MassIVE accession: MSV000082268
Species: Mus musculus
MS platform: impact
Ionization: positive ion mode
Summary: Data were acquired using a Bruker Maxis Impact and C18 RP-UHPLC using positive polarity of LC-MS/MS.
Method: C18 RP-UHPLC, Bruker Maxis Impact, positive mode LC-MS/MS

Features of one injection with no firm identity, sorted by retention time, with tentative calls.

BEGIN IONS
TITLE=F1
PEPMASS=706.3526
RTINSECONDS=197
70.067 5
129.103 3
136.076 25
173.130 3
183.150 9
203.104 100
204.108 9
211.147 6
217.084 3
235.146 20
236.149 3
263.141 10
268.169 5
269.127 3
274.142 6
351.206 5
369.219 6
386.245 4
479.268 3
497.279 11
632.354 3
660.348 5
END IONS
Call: No annotation.

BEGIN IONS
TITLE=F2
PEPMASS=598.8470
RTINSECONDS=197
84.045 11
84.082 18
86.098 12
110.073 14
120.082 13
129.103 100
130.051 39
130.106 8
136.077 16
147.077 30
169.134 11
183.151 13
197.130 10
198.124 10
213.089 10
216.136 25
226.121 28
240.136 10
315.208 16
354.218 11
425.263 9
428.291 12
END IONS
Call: Small ions: 84.045 C4H6NO+.

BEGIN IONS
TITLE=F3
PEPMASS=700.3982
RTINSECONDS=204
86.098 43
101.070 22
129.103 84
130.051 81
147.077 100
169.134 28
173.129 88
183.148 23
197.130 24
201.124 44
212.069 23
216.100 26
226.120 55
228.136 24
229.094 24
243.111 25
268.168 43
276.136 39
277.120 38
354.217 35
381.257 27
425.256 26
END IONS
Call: Small ions: 101.070 C4H9N2O+.

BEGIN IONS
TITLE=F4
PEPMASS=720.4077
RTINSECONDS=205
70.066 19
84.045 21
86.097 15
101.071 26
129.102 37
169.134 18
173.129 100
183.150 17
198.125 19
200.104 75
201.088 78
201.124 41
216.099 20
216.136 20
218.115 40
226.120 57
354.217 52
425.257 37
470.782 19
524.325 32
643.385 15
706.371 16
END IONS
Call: Small ions: 101.071 C4H9N2O+.

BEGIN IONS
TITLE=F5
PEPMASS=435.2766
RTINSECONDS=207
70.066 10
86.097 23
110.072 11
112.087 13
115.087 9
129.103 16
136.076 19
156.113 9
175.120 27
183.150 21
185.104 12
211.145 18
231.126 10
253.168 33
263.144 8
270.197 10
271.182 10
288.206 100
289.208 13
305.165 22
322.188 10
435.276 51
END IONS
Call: Small ions: 86.097 C5H12N+. Possible markers: 86.097 (leucine or isoleucine immonium).

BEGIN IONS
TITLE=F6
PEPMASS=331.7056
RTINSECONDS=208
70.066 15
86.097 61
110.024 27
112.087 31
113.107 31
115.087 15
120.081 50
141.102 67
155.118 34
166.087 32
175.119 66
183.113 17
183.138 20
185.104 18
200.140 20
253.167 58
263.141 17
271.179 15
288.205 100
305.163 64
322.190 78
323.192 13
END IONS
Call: Small ions: 120.081 C8H10N+, 115.087 C5H11N2O+, 113.107 C6H13N2+, 110.024 C5H4NO2+. Possible markers: 120.081 (phenylalanine immonium).

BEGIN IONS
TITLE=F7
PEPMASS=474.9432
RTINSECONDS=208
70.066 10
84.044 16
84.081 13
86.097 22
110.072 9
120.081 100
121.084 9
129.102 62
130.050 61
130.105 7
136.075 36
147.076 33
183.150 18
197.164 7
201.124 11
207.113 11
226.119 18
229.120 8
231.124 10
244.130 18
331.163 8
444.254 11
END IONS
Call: Small ions: 84.044 C4H6NO+. Possible markers: 84.044 (glutamate or glutamine fragment).

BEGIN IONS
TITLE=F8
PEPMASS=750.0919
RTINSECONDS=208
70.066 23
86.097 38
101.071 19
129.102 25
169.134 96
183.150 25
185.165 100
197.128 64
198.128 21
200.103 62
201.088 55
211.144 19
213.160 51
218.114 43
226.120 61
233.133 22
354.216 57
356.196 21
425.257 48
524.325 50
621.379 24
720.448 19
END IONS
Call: Small ions: 101.071 C4H9N2O+.

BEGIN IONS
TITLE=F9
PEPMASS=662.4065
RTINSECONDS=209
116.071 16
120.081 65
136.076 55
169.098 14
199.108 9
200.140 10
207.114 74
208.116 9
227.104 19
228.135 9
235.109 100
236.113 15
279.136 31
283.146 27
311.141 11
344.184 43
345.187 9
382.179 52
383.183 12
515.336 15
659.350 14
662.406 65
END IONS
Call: Small ions: 120.081 C8H10N+, 116.071 C5H10NO2+. Possible markers: 120.081 (phenylalanine immonium).

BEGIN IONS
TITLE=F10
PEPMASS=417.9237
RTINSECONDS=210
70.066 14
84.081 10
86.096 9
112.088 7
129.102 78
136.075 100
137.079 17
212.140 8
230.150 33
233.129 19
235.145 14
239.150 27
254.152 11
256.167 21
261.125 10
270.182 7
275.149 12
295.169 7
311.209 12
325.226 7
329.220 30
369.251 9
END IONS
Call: Small ions: 86.096 C5H12N+, 84.081 C5H10N+, 70.066 C4H8N+.

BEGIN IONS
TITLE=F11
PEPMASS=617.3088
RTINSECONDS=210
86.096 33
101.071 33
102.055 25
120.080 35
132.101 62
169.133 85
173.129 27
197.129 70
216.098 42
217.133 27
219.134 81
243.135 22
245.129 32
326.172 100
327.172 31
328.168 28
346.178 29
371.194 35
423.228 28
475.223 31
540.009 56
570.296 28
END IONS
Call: Small ions: 132.101 C6H14NO2+, 120.080 C8H10N+, 102.055 C4H8NO2+, 101.071 C4H9N2O+, 86.096 C5H12N+. Possible markers: 120.080 (phenylalanine immonium), 86.096 (leucine or isoleucine immonium).

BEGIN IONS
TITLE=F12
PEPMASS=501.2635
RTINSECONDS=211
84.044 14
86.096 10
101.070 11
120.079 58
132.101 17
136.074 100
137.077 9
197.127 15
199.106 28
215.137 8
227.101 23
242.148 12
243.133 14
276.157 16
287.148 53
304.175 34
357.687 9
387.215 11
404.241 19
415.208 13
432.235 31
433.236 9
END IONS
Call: Small ions: 120.079 C8H10N+, 101.070 C4H9N2O+, 86.096 C5H12N+, 84.044 C4H6NO+. Possible markers: 120.079 (phenylalanine immonium).

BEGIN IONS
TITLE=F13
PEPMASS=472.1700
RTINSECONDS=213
84.043 12 C4H6NO+
86.095 7 C5H12N+
110.069 10
112.036 16
120.078 12
129.063 7
130.047 100 C5H8NO3+
163.073 34
164.079 20 C8H10N3O+
167.012 27
177.030 7 C5H9N2O3S+
197.060 88
198.064 11
223.075 23
231.121 9 C11H19O5+
240.102 32 C12H18NO2S+
241.106 8
251.070 11
259.153 7 C13H23O5+
343.127 17
397.138 13 C18H25N2O6S+
469.251 12
END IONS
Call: Tentatively CC(C)(C)c1cc(O)c(SCC(NC(=O)CCC(N)C(=O)O)C(=O)NCC(=O)O)cc1O or a related isomer (C20H29N3O8S, [M+H]+). Class: Carboxylic acids and derivatives. Confidence 0.50.
Candidates for C20H29N3O8S [M+H]+, with the chance of each: 11% CC(C)(C)c1cc(O)c(SCC(NC(=O)CCC(N)C(=O)O)C(=O)NCC(=O)O)cc1O; 89% something else

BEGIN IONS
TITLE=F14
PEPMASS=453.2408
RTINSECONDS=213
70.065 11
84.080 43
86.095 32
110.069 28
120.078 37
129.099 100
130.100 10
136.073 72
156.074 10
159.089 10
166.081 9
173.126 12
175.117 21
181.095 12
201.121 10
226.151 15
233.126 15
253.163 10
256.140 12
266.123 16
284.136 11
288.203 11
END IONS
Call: Small ions: 86.095 C5H12N+, 84.080 C5H10N+, 70.065 C4H8N+. Possible markers: 86.095 (leucine or isoleucine immonium), 84.080 (lysine or pipecolate immonium).

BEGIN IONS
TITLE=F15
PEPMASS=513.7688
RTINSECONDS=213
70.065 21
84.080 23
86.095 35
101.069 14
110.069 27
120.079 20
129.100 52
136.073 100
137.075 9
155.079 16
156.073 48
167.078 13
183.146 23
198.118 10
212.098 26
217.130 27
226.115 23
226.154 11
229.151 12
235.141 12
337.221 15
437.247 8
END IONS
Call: Small ions: 101.069 C4H9N2O+, 86.095 C5H12N+, 84.080 C5H10N+, 70.065 C4H8N+. Possible markers: 86.095 (leucine or isoleucine immonium), 84.080 (lysine or pipecolate immonium), 70.065 (proline immonium).

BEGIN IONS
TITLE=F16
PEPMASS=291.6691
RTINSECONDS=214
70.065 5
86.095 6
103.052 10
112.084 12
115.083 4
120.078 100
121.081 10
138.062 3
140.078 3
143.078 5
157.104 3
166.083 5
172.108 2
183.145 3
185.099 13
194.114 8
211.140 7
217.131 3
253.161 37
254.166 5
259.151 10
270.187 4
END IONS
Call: Small ions: 86.095 C5H12N+, 70.065 C4H8N+.

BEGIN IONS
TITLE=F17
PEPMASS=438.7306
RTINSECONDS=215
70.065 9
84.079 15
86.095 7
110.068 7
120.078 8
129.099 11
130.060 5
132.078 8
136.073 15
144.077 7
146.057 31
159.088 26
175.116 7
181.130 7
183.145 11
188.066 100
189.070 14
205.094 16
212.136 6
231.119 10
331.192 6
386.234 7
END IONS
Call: Small ions: 86.095 C5H12N+, 84.079 C5H10N+, 70.065 C4H8N+.

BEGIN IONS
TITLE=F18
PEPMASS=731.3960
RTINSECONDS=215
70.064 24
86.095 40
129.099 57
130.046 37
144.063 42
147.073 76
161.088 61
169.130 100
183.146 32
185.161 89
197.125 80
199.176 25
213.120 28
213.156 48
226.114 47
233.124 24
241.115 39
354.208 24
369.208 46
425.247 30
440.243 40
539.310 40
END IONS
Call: Small ions: 86.095 C5H12N+, 70.064 C4H8N+. Possible markers: 86.095 (leucine or isoleucine immonium), 70.064 (proline immonium).

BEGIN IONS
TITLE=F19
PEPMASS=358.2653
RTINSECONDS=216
86.095 100 C5H12N+
87.097 4
129.101 7
132.100 7 C6H14NO2+
146.112 4
199.177 44 C11H23N2O+
200.181 5
227.173 5 C12H23N2O2+
245.181 11 C12H25N2O3+
END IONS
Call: Ion C18H36N3O4+, likely [M+H]+ of C18H35N3O4; structure open. Confidence 0.98.
Candidates for C18H35N3O4 [M+H]+, with the chance of each: 15% Leu-leu-leu, CC(C)CC(N)C(=O)NC(CC(C)C)C(=O)NC(CC(C)C)C(=O)O; 4% Ile-Ile-Ile, CCC(C)C(N)C(=O)NC(C(=O)NC(C(=O)O)C(C)CC)C(C)CC; 81% something else

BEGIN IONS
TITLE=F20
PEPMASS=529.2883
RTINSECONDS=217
84.043 15 C4H6NO+
84.080 10 C5H10N+
86.095 16 C5H12N+
101.069 12 C4H9N2O+
120.078 96 C8H10N+
121.082 10
129.100 62
136.073 100
165.052 36 C9H9O3+
182.078 43 C9H12NO3+
183.146 31 C10H19N2O+
207.110 19 C11H15N2O2+
226.115 15
235.105 9 C12H15N2O3+
244.126 23
247.104 18 C13H15N2O3+
292.126 24
293.111 19 C14H17N2O5+
331.158 11
444.246 15
478.226 11
519.799 10
END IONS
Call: Ion formula probably C26H45N2O7S+. The call may need more than this one scan. Confidence 0.61.

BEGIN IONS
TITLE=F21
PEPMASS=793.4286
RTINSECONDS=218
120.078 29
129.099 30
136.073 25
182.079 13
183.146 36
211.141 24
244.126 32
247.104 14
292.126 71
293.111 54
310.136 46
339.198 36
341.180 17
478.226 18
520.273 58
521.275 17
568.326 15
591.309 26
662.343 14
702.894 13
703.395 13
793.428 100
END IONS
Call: No confident match or formula.

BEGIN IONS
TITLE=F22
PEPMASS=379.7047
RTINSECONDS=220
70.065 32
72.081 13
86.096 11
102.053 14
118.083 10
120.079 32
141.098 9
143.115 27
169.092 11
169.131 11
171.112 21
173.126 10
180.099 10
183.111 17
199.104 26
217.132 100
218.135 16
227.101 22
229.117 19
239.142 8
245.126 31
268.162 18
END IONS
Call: Small ions: 120.079 C8H10N+, 102.053 C4H8NO2+, 86.096 C5H12N+, 72.081 C4H10N+, 70.065 C4H8N+. Possible markers: 120.079 (phenylalanine immonium), 70.065 (proline immonium).
